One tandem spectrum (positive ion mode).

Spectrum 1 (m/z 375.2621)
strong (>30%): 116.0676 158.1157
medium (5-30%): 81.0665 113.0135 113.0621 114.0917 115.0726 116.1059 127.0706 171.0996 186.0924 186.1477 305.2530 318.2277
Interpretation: Fragments with one fitting formula: 114.0917 C6H12NO+. No confident formula. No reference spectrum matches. Retention 3.9 min.

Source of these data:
Source given for the study: Pseudomonas aeruginosa group
MS platform: maXis
Sample metadata: setting: pH 5.5; health: cystic fibrosis; material: sputum culture in artificial CF medium
Title: WinCF pH Experiments
MassIVE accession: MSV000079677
